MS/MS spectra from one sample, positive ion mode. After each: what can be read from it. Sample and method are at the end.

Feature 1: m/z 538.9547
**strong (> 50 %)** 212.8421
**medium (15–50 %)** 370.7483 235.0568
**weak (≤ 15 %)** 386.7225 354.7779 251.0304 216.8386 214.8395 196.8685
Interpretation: Reads as inorganic or metal-containing ion. Elutes at 95 s.

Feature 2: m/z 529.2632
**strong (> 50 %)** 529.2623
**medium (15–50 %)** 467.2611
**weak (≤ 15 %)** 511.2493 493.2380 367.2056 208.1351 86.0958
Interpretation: By mass alone: 86.0958 C5H12N+. Candidate ion formulas, none certain: C28H35F2N4O4+, score 0.10. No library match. Elutes at 538 s.

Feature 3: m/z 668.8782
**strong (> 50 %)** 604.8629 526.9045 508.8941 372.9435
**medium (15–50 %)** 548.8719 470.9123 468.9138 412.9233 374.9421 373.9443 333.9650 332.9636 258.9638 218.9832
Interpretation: Reads as inorganic or metal-containing ion. Elutes at 88 s.

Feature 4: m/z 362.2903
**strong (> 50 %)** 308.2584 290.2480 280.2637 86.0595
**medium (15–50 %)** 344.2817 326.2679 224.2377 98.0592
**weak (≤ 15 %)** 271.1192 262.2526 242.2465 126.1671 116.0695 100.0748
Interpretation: Likely formula C19H39NO5 ([M+H]+, ion C19H40NO5+). Elutes at 633 s.

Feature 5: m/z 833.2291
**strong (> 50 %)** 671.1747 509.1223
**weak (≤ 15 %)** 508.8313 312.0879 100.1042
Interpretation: Tentative composition C42H41O18+. Elutes at 557 s.
Peak formulas, by exact mass: 509.1223 C30H21O8+; 671.1747 C36H31O13+

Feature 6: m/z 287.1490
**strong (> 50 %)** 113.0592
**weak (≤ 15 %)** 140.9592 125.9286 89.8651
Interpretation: Tentatively C=C(C)C(=O)OCCOCCOCCOC(=O)C(=C)C (C14H22O6, [M+H]+). Likely class: Carboxylic acids and derivatives. Elutes at 825 s.
Peak formulas, by exact mass: 113.0592 C6H9O2+
Possible structures for C14H22O6 [M+H]+ (probability): C=C(C)C(=O)OCCOCCOCCOC(=O)C(=C)C (0.69); not listed (0.31)

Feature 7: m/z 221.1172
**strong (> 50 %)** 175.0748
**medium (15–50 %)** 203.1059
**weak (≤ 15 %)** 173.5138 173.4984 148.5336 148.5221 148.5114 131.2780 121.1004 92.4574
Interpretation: Likely formula C13H16O3 ([M+H]+, ion C13H17O3+). Elutes at 818 s.
Peak formulas, by exact mass: 121.1004 C9H13+; 175.0748 C11H11O2+ loss of C2H6O; 203.1059 C13H15O2+ loss of H2O
Possible structures for C13H16O3 [M+H]+ (probability): Ethyl 2-benzylacetoacetate, CCOC(=O)C(Cc1ccccc1)C(C)=O (0.10); Cc1cc2c(c(C)c1CCCO)C(=O)OC2 (in silico) (0.03); not listed (0.87)

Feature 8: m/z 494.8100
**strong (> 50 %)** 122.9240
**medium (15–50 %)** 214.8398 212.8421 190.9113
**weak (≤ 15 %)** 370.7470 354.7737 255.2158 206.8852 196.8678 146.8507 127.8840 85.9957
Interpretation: Reads as inorganic or metal-containing ion. Elutes at 96 s.

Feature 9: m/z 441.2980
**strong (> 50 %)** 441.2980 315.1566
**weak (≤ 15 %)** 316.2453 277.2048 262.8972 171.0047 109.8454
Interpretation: Likely formula C26H42O4 ([M+Na]+, ion C26H42NaO4+). Elutes at 1036 s.

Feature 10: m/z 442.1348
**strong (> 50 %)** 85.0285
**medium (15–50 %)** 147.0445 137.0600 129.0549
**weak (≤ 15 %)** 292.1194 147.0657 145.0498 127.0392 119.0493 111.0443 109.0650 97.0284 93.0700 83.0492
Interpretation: By mass alone: 147.0657 C7H7N4+, 97.0284 C5H5O2+, 93.0700 C7H9+, 85.0285 C4H5O2+, 83.0492 C5H7O+. Formula: undetermined. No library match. Elutes at 589 s.

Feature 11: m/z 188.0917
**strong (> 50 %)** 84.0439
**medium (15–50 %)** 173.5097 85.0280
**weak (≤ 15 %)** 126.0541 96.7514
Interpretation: Likely formula C8H13NO4 ([M+H]+, ion C8H14NO4+). Elutes at 491 s.
Peak formulas, by exact mass: 84.0439 C4H6NO+; 85.0280 C4H5O2+; 126.0541 C6H8NO2+ loss of C2H6O2

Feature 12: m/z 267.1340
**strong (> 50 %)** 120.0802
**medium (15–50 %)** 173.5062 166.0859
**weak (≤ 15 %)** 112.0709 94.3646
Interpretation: Likely formula C13H18N2O4 ([M+H]+, ion C13H19N2O4+). Likely class: Carboxylic acids and derivatives. Elutes at 341 s.
Peak formulas, by exact mass: 120.0802 C8H10N+; 166.0859 C9H12NO2+
Possible structures for C13H18N2O4 [M+H]+ (probability): NCC(O)CC(=O)NC(Cc1ccccc1)C(=O)O (in silico) (0.09); 2-(2-hydroxypropylcarbamoylamino)-3-phenylpropanoic acid, CC(O)CNC(=O)NC(Cc1ccccc1)C(=O)O (0.06); H-Thr-Phe-OH, CC(O)C(N)C(=O)NC(Cc1ccccc1)C(=O)O (0.06); not listed (0.79)

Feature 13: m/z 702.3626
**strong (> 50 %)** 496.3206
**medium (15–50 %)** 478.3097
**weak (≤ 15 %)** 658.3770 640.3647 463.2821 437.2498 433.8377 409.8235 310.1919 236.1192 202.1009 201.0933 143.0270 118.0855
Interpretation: By mass alone: 118.0855 C5H12NO2+. Formula: undetermined. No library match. Elutes at 637 s.

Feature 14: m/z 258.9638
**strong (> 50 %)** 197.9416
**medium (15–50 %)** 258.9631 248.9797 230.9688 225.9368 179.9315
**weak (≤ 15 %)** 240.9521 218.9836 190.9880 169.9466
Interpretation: Reads as inorganic or metal-containing ion. Elutes at 90 s.

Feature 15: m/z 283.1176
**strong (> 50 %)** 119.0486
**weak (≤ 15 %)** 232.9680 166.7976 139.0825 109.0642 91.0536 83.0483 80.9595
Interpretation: Candidate ion formulas, none certain: C14H19O6+, score 0.75. The first would be C14H18O6 as [M+H]+. Under C14H19O6+: fragment formulas: 119.0486 C8H7O+, 109.0642 C7H9O+. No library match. Elutes at 769 s.

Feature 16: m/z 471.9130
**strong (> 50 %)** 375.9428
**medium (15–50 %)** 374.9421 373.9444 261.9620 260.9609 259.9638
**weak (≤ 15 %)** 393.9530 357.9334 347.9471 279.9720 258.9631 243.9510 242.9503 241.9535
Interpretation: Reads as inorganic or metal-containing ion. Elutes at 84 s.

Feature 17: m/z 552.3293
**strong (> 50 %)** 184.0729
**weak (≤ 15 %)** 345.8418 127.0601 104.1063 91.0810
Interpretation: Tentative composition C26H51NO9P+. Elutes at 770 s.
Peak formulas, by exact mass: 104.1063 C5H14NO+; 184.0729 C5H15NO4P+

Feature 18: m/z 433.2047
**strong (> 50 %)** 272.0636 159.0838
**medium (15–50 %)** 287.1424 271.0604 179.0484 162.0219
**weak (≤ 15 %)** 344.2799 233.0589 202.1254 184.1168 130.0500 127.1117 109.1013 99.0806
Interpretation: Composition C18H34NaO10+; not identified further. Another ion of the same compound would help confirm this. Much of the strong signal is not assigned to this ion. Elutes at 590 s.

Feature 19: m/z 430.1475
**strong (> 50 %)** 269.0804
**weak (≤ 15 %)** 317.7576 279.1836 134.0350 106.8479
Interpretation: Candidate ion formulas, none certain: C20H25NNaO8+, score 0.09. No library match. Elutes at 427 s.

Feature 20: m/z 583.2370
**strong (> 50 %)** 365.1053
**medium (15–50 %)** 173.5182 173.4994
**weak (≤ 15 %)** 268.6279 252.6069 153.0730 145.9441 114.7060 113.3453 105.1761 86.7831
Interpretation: Tentative composition C26H40NaO13+. Another ion of the same compound would help confirm this. Elutes at 615 s.

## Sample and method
Source: Sorghum bicolor
Acquired on: Orbitrap Fusion
Strain: accession PI56
Material: root
Method: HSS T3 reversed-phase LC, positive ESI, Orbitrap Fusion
Title: Sorghum Root Metabolomics
